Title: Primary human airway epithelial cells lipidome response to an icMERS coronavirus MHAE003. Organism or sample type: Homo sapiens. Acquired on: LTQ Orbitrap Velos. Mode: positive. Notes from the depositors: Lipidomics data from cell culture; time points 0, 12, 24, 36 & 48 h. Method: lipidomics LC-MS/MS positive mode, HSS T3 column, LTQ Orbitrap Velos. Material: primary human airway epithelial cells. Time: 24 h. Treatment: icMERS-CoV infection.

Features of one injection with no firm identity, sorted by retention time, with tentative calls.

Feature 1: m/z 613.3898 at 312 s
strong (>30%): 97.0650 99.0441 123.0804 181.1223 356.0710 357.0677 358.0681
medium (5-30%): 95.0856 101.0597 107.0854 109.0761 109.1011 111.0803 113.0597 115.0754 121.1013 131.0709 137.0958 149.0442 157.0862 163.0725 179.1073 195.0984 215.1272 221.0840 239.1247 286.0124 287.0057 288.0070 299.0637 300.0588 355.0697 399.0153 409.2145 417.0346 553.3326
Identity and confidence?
Fragments with one fitting formula: 131.0709 C6H11O3+, 121.1013 C9H13+, 109.1011 C8H13+, 109.0761 C6H9N2+, 107.0854 C8H11+, 95.0856 C7H11+. No confident formula. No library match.

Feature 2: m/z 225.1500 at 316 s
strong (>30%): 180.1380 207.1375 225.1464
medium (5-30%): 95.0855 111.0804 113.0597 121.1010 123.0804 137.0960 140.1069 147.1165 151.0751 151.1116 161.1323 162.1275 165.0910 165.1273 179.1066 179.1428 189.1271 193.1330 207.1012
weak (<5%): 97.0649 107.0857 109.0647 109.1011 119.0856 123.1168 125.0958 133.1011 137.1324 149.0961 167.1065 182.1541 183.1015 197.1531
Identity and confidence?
Fragments with one fitting formula: 162.1275 C11H16N+, 161.1323 C12H17+, 147.1165 C11H15+, 137.1324 C10H17+, 133.1011 C10H13+, 123.1168 C9H15+, 121.1010 C9H13+, 119.0856 C9H11+, 109.1011 C8H13+, 107.0857 C8H11+, 95.0855 C7H11+. No confident formula. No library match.

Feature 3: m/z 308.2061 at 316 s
strong (>30%): 107.0857 [C8H11+] 109.1011 [C8H13+] 113.0598 [C6H9O2+] 117.0907 [C6H13O2+] 121.1012 [C9H13+] 123.0803 [C8H11O+] 137.0960 [C9H13O+] 251.1255 291.1572
medium (5-30%): 95.0855 [C7H11+] 97.0654 [C6H9O+] 109.0647 [C7H9O+] 111.0438 [C6H7O2+] 111.0808 [C7H11O+] 119.0855 [C9H11+] 123.1166 [C9H15+] 125.0592 [C7H9O2+] 125.0956 [C8H13O+] 133.1011 [C10H13+] 135.0803 [C9H11O+] 139.0754 [C8H11O2+] 140.1066 140.1432 147.1155 149.0594 [C9H9O2+] 153.0903 [C9H13O2+] 163.1116 [C11H15O+] 165.0905 [C10H13O2+] 169.0853 [C9H13O3+] 175.1116 [C12H15O+] 179.1058 [C11H15O2+] 193.1220 [C12H17O2+] 195.1001 [C11H15O3+] 221.1536 231.1364 249.1490
Best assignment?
Ion formula probably C14H30NO6+. The call may need more than this one scan.

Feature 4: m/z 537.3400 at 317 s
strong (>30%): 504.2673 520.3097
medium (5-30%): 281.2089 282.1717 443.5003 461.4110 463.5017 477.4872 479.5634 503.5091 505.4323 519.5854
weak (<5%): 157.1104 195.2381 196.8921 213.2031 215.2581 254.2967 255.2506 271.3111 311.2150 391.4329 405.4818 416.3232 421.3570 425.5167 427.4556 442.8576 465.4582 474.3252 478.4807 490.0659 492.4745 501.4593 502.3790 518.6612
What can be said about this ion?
Likely siloxane background ion. A better scan would help confirm this.

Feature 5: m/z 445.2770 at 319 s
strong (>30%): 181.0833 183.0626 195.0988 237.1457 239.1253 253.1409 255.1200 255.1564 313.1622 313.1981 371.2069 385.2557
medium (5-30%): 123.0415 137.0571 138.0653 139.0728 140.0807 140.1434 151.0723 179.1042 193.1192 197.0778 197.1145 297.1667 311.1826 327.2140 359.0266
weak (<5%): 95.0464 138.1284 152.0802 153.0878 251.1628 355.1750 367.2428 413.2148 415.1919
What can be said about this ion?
Neutral losses: C2H4O2 to 385.2557. Fragments with one fitting formula: 140.1434 C9H18N+. No confident formula. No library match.

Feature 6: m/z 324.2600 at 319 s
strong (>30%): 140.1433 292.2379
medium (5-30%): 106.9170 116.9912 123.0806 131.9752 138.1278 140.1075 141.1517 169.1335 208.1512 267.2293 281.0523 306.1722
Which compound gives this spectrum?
Fragments with one fitting formula: 140.1433 C9H18N+. No confident formula. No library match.

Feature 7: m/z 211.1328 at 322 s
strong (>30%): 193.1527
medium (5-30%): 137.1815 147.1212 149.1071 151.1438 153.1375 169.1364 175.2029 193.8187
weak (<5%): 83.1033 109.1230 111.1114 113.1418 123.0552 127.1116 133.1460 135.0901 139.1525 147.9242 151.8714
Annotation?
Composition C12H19O3+; not identified further. A better scan would help confirm this. Some main peaks are unassigned, so the spectrum may be mixed.

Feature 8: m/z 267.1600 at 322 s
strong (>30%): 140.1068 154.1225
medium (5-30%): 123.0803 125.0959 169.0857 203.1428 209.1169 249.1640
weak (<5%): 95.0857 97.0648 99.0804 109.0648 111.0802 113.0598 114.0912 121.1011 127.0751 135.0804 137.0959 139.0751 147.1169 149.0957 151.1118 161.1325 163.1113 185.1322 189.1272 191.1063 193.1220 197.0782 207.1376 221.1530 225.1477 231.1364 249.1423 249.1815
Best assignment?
Ion C15H23O4+, likely [M+H]+ of C15H22O4; structure open.
